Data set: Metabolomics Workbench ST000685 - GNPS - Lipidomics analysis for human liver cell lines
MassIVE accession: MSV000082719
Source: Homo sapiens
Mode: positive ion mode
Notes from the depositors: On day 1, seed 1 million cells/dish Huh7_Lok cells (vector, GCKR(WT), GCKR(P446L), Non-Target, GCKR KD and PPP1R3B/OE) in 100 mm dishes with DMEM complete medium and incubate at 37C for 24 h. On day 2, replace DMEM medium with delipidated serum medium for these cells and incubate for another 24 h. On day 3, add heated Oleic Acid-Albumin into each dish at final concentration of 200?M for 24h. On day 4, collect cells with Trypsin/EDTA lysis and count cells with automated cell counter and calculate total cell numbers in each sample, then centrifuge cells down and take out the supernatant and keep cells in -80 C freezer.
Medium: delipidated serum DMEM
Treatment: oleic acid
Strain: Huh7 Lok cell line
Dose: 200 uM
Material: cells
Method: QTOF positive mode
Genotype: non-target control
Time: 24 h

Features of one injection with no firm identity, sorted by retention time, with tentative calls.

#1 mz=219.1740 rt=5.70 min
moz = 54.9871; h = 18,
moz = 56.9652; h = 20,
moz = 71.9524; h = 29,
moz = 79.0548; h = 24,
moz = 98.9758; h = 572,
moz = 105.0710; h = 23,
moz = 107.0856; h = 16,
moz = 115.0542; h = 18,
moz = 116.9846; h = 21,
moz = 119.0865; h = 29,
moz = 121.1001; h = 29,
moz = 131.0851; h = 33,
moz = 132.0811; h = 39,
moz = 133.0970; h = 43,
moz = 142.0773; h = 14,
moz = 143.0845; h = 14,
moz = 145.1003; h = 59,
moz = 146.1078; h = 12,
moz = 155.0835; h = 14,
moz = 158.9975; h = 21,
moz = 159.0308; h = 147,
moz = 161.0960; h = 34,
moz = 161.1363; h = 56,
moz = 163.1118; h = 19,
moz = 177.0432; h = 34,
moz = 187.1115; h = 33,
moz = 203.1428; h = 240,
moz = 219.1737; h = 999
Ion formula C15H23O+; adduct and structure open. This scan alone may not settle the call.

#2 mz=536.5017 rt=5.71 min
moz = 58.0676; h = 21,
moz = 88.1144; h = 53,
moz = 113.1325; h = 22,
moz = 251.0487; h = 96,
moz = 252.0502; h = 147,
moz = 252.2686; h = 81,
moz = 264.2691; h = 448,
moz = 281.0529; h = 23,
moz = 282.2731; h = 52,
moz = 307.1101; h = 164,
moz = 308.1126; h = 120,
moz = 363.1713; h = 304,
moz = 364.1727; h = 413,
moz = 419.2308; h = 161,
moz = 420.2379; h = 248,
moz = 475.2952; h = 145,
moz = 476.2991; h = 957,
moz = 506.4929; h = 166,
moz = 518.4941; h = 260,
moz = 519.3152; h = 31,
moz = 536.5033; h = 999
Fragments: 518.4941 C34H64NO2+, 264.2691 C18H34N+. Ion formula C34H66NO3+; adduct and structure open.

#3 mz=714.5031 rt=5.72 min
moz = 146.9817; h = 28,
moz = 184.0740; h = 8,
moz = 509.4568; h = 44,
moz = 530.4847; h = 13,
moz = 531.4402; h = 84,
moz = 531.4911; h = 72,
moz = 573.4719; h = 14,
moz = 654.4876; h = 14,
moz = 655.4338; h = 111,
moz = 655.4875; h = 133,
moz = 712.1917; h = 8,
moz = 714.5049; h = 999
Ion formula probably C37H74NNaO8P+. This scan alone may not settle the call.

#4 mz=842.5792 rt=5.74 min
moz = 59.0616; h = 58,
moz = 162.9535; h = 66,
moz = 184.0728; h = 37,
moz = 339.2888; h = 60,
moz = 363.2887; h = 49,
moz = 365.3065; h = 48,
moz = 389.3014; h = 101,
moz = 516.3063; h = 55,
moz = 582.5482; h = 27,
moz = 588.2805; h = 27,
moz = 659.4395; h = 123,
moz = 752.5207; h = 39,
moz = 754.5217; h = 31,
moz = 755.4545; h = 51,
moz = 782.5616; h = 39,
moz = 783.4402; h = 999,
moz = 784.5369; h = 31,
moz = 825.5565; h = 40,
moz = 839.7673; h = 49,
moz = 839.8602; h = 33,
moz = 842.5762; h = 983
Ion formula probably C50H76N5O6+. This ion alone may not settle the call.

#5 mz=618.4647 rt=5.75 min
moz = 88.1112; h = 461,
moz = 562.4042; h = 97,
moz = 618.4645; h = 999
Ion formula probably C32H68NNaO6P+. The selected precursor is its M+2 isotope peak.

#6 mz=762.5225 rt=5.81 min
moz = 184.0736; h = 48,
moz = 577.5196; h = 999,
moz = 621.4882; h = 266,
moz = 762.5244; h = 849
Ion formula probably C40H77NO10P+. This scan alone may not settle the call.

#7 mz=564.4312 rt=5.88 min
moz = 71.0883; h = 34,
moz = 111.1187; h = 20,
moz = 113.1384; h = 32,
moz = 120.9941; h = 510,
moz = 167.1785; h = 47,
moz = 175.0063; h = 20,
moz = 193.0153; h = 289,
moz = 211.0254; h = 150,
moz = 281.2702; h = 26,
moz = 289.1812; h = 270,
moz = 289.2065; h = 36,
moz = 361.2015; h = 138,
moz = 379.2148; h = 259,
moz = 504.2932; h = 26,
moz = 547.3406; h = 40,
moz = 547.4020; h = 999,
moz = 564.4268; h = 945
Losses from the precursor: NH3 to 547.4020. Tentatively Propanoic acid, 3,3'-sulfonylbis-, didodecyl ester, CCCCCCCCCCCCOC(=O)CCS(=O)(=O)CCC(=O)OCCCCCCCCCCCC or a related isomer (C30H58O6S, [M+NH4]+).
Candidates for C30H58O6S [M+NH4]+, with the chance of each: Propanoic acid, 3,3'-sulfonylbis-, didodecyl ester, CCCCCCCCCCCCOC(=O)CCS(=O)(=O)CCC(=O)OCCCCCCCCCCCC, p=61%; not listed, p=39%

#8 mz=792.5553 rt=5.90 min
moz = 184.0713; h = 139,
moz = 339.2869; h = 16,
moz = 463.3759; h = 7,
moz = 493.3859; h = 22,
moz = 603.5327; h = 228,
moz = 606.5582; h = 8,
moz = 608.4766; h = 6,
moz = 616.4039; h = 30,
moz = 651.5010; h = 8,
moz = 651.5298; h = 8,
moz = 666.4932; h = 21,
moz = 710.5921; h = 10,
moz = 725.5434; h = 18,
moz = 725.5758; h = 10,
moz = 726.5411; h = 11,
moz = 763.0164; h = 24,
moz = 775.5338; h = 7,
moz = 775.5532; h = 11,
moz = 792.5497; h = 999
Ion formula probably C45H79NO8P+. This scan alone may not settle the call.

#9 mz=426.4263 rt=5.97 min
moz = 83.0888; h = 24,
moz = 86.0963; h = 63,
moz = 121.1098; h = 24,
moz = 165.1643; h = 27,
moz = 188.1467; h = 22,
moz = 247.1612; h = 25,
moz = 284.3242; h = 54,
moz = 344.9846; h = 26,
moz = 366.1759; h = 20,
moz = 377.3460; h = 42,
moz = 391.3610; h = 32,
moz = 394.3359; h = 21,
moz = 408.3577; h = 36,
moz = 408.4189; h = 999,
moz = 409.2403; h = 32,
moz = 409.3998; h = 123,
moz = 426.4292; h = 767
Losses from the precursor: NH3 to 409.3998. Fragments with one fitting formula: 86.0963 C5H12N+.

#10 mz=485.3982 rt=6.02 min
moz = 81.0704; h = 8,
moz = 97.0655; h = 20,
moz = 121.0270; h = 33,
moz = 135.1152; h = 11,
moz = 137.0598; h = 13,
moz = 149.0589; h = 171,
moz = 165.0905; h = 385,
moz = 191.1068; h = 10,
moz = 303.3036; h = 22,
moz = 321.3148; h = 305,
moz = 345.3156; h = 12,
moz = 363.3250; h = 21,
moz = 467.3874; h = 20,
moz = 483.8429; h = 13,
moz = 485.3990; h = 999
Fragments: 363.3250 C24H43O2+, 321.3148 C22H41O+, 303.3036 C22H39+, 165.0905 C10H13O2+, 149.0589 C9H9O2+, 121.0270 C7H5O2+. Ion formula probably C32H53O3+.

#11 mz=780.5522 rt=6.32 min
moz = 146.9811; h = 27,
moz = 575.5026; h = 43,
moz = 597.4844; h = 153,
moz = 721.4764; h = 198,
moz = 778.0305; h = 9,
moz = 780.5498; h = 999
Losses from the precursor: C3H9N to 721.4764. C42H80NNaO8P+; most likely C42H80NO8P as [M+Na]+. No structure assigned. Class: Glycerophospholipids.

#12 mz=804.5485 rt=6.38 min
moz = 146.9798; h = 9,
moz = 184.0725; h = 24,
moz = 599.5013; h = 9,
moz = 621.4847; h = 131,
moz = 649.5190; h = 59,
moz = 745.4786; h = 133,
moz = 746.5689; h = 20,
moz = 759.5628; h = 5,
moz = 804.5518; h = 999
C44H80NNaO8P+; most likely C44H80NO8P as [M+Na]+. No structure assigned. Class: Glycerophospholipids.

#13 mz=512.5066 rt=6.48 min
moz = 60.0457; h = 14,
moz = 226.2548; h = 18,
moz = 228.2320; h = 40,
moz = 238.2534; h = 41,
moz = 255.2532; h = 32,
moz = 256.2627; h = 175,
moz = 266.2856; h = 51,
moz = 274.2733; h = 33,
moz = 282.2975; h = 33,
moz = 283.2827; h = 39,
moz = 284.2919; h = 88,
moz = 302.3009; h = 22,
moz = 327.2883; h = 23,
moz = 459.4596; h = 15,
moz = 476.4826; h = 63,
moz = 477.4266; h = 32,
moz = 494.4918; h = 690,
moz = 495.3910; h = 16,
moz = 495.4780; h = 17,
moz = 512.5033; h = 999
Losses from the precursor: H2O to 494.4918. Fragments: 494.4918 C32H64NO2+, 256.2627 C16H34NO+. Probably Cer 32:0;O2, C32H65NO3, as [M+H]+.

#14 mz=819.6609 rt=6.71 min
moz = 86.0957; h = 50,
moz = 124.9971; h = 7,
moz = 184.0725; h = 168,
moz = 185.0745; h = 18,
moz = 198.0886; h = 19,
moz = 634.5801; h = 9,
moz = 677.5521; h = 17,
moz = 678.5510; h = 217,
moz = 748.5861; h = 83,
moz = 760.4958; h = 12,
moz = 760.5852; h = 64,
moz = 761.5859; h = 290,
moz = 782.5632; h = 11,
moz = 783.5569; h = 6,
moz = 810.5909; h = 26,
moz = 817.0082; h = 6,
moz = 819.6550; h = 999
Losses from the precursor: C3H9N to 760.5852. Fragments with one fitting formula: 86.0957 C5H12N+.

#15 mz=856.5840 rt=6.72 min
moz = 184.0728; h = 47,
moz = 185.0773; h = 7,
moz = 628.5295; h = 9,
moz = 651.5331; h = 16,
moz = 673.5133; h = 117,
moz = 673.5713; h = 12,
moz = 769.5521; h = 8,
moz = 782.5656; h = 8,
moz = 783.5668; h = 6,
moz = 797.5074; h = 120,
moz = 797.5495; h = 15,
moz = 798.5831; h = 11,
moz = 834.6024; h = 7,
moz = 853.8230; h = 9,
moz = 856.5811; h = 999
Losses from the precursor: C3H9N to 797.5074. Peaks explained: 797.5495 C48H78O7P+, 797.5074 C45H75NaO8P+. C48H84NNaO8P+; most likely C48H84NO8P as [M+Na]+. No structure assigned. Class: Glycerophospholipids.
